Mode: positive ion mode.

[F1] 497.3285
strong (>30%): 131.069 [C6H11O3+]
medium (5-30%): 101.059 [C5H9O2+] 103.075 [C5H11O2+] 109.100 [C8H13+] 115.075 [C6H11O2+] 117.090 [C6H13O2+]
weak (<5%): 81.070 85.064 87.044 93.069 95.049 95.085 97.064 99.080 105.069 107.085 109.064 119.085 121.100 123.080 125.095 133.100 135.080 145.101 149.095 175.132 [C9H19O3+] 189.111
What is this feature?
Best ion formula, uncertain: C24H49O10+. Eluted at 7.8 min.

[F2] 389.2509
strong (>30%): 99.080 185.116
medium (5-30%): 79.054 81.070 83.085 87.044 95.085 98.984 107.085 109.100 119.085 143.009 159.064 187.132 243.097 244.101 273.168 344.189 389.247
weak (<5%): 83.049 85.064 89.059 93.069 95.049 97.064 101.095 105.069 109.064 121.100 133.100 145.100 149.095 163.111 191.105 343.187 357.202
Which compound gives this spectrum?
Small ions: 159.064 C7H11O4+, 119.085 C9H11+, 109.100 C8H13+, 107.085 C8H11+, 99.080 C6H11O+, 95.085 C7H11+, 87.044 C4H7O2+, 83.085 C6H11+, 81.070 C6H9+, 79.054 C6H7+. Candidate ion formulas, none certain: C20H37O7+, score 0.44. Eluted at 7.9 min.

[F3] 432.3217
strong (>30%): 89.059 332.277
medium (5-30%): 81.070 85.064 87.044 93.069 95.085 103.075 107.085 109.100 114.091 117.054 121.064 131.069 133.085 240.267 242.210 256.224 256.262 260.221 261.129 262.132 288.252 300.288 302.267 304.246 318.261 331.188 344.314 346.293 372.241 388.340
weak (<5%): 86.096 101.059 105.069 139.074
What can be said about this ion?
Small ions: 133.085 C6H13O3+, 131.069 C6H11O3+, 121.064 C8H9O+, 117.054 C5H9O3+, 114.091 C6H12NO+, 109.100 C8H13+, 107.085 C8H11+, 103.075 C5H11O2+, 95.085 C7H11+, 93.069 C7H9+, 89.059 C4H9O2+, 87.044 C4H7O2+, 85.064 C5H9O+, 81.070 C6H9+. Eluted at 7.8 min.

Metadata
Source given for the study: environmental samples
Mass spectrometer: Q Exactive
Preparation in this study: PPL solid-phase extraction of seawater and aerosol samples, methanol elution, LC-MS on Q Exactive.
Sample metadata: extract: PPL solid-phase extraction, methanol elution; time: bloom 2B
Dataset: IIN - MART2018 Sea Spray Aerosol
